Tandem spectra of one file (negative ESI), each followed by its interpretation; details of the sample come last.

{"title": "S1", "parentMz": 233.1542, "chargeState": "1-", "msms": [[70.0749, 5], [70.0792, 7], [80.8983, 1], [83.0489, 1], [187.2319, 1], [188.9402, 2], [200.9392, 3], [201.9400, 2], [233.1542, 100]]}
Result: Likely inorganic or metal-containing ion. A better scan would help confirm this. Retention time: 22.2 min. CE 21.5.

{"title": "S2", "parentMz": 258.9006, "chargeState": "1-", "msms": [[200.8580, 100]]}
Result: Likely inorganic or metal-containing ion. A better scan would help confirm this. Retention time: 22.2 min. CE 21.5.

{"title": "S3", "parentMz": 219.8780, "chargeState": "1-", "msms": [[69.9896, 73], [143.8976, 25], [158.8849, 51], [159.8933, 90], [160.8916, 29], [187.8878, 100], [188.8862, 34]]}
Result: Likely inorganic or metal-containing ion. Retention time: 22.2 min. CE 21.5.

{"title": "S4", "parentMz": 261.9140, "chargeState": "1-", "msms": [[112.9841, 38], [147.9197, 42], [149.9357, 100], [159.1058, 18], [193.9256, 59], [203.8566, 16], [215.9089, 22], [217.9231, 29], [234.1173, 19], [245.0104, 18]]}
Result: Likely inorganic or metal-containing ion. Retention time: 22.2 min. CE 21.5.

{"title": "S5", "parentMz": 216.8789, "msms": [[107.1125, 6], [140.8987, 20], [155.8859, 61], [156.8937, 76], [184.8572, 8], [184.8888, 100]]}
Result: Likely inorganic or metal-containing ion. Retention time: 22.2 min. CE 21.5.

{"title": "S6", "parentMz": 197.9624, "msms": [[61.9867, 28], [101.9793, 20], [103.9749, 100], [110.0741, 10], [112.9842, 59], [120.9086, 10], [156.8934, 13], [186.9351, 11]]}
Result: Likely inorganic or metal-containing ion. Retention time: 22.2 min. CE 21.5.

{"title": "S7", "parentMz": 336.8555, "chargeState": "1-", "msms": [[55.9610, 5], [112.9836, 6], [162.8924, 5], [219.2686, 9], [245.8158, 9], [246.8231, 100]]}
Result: Likely inorganic or metal-containing ion. A better scan would help confirm this. Retention time: 22.2 min. CE 21.5.

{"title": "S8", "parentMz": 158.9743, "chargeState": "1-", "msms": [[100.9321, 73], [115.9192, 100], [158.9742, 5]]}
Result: Likely inorganic or metal-containing ion. Retention time: 22.2 min. CE 21.5.

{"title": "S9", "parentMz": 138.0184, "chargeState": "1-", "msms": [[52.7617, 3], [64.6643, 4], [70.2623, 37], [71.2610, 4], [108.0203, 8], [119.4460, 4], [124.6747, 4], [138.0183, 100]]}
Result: Likely inorganic or metal-containing ion. A better scan would help confirm this. Retention time: 22.2 min. CE 21.5.

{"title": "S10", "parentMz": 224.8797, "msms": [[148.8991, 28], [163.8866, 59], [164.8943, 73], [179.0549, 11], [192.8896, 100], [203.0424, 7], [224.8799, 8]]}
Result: Likely inorganic or metal-containing ion. Retention time: 22.2 min. CE 21.5.

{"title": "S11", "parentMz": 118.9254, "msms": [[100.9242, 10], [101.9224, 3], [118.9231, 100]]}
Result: Likely inorganic or metal-containing ion. A better scan would help confirm this. The spectrum may be mixed. Retention time: 22.2 min. CE 21.5.

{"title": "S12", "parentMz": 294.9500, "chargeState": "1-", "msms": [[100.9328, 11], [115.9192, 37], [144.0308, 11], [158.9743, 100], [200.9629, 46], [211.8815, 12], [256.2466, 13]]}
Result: Likely inorganic or metal-containing ion. Retention time: 22.2 min. CE 21.5.

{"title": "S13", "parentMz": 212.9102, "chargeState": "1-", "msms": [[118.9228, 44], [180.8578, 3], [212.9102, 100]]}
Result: Likely inorganic or metal-containing ion. Retention time: 22.2 min. CE 21.5.

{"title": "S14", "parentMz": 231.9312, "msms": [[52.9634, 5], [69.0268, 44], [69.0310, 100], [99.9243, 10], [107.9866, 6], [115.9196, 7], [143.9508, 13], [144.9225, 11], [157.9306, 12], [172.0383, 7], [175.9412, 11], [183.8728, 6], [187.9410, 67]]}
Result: Likely inorganic or metal-containing ion. A better scan would help confirm this. Retention time: 22.2 min. CE 21.5.

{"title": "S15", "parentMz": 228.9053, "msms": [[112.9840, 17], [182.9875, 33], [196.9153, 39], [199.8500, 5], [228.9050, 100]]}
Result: Likely inorganic or metal-containing ion. Retention time: 22.2 min. CE 21.5.

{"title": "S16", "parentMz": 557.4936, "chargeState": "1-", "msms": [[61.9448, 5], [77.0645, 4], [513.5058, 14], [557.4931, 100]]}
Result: Ion formula probably C37H65O3-. Retention time: 22.2 min. CE 21.5.

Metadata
Species: Solanum lycopersicum
MS platform: Thermo Q Exactive Plus Orbitrap
Study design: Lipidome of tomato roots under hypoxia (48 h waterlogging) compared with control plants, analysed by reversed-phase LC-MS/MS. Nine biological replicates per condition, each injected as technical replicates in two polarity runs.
Method: C30 reversed phase, negative mode
Treatment: hypoxia (48 h waterlogging)
Material: roots
Strain: Moneymaker
Extract: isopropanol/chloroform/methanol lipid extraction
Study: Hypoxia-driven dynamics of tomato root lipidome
